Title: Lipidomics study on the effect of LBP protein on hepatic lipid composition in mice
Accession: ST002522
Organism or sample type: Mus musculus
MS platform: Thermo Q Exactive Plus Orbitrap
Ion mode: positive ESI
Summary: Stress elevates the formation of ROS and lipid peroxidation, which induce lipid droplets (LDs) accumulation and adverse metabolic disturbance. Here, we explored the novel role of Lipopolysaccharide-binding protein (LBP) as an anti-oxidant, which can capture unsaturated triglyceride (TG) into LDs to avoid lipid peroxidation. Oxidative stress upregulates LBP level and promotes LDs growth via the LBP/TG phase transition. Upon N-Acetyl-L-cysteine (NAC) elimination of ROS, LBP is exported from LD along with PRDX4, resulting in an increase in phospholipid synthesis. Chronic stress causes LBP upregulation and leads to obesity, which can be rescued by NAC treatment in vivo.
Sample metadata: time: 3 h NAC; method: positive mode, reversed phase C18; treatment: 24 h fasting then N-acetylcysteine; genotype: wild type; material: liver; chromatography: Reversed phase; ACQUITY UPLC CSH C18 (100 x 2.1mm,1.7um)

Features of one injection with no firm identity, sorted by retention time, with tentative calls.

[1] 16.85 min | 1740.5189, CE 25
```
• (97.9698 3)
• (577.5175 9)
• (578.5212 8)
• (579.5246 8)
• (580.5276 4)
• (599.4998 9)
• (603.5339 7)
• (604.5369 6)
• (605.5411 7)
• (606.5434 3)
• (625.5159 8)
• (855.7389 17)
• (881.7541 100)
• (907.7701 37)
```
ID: Ion formula C110H204NaO12+; adduct and structure open. This ion alone may not settle the call. Much of the strong signal is not assigned to this ion.

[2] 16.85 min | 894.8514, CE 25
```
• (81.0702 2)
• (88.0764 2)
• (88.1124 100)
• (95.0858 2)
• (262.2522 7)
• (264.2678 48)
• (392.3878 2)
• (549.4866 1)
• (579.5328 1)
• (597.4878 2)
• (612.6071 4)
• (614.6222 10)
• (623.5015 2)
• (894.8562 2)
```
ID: Best ion formula, uncertain: C56H112NO6+. Likely class: Glycerolipids. This scan alone may not settle the call.
Peaks: 262.2522: C18H32N+ | 894.8562: C56H112NO6+ (precursor)

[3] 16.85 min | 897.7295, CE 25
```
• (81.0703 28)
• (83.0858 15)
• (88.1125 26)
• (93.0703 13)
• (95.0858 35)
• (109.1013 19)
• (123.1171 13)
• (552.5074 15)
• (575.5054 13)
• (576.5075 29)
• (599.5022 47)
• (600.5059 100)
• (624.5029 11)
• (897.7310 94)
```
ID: Ion formula C55H102KO6+; adduct and structure open. Likely class: Glycerolipids. This ion alone may not settle the call.
Peaks: 81.0703: C6H9+ | 83.0858: C6H11+ | 93.0703: C7H9+ | 95.0858: C7H11+ | 109.1013: C8H13+ | 123.1171: C9H15+ | 575.5054: C37H67O4+ | 599.5022: C39H67O4+ | 897.7310: C55H102KO6+ (precursor)

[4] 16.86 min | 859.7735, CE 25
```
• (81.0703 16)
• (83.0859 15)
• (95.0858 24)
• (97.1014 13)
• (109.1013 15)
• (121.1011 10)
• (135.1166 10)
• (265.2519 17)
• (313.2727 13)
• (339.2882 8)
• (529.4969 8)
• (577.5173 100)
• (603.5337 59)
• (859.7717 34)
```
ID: Ion formula C55H103O6+; adduct and structure open. Likely class: Glycerolipids.
Peaks: 81.0703: C6H9+ | 83.0859: C6H11+ | 95.0858: C7H11+ | 97.1014: C7H13+ | 109.1013: C8H13+ | 121.1011: C9H13+ | 135.1166: C10H15+ | 265.2519: C18H33O+ | 529.4969: C36H65O2+ | 603.5337: C39H71O4+ | 859.7717: C55H103O6+ (precursor)

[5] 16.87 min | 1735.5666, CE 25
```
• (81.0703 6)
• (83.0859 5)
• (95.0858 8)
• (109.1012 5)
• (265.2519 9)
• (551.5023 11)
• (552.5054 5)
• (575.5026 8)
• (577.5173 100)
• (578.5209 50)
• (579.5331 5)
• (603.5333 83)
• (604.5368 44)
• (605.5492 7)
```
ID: Ion formula C110H208NO12+; adduct and structure open. This ion alone may not settle the call. Much of the strong signal is not assigned to this ion.

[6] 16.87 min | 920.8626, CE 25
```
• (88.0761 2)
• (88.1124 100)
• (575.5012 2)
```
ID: Best ion formula, uncertain: C58H114NO6+. Likely class: Glycerolipids.

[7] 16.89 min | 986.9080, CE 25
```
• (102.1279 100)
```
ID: Best ion formula, uncertain: C63H120NO6+. This scan alone may not settle the call.

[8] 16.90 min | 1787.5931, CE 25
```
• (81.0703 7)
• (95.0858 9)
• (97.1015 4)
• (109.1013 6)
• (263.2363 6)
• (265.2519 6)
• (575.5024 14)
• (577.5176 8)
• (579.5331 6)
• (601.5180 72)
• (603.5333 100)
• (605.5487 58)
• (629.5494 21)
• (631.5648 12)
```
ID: Ion formula C114H212NO12+; adduct and structure open. This ion alone may not settle the call. Much of the strong signal is not assigned to this ion.

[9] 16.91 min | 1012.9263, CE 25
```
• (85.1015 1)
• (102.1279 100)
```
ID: Best ion formula, uncertain: C65H122NO6+. Likely class: Glycerolipids.

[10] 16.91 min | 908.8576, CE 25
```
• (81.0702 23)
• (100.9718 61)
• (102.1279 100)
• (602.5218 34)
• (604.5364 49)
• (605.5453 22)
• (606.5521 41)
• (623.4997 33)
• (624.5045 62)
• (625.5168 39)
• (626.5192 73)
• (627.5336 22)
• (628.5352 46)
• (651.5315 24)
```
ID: Best ion formula, uncertain: C57H114NO6+. The spectrum may be mixed.

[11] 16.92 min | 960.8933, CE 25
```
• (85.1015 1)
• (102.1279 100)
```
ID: Best ion formula, uncertain: C61H118NO6+.

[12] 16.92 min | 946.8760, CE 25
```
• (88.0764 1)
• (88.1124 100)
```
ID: Best ion formula, uncertain: C60H116NO6+. This scan alone may not settle the call.

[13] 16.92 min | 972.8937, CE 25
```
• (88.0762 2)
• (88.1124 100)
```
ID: Best ion formula, uncertain: C62H118NO6+. This scan alone may not settle the call.

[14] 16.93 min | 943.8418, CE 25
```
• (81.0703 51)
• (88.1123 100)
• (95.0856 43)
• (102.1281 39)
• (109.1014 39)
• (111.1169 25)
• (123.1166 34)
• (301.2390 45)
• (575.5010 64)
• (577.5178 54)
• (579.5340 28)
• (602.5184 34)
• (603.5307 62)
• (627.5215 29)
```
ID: Fragments with one fitting formula: 123.1166 C9H15+, 111.1169 C8H15+, 109.1014 C8H13+, 102.1281 C6H16N+, 95.0856 C7H11+, 88.1123 C5H14N+, 81.0703 C6H9+.

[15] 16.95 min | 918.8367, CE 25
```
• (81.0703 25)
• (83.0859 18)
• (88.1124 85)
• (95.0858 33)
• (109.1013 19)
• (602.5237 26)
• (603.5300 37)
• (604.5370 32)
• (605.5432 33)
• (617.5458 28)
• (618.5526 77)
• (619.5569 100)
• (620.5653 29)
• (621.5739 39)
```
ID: Ion formula C58H110NO6+; adduct and structure open. The selected precursor is its M+2 isotope peak.
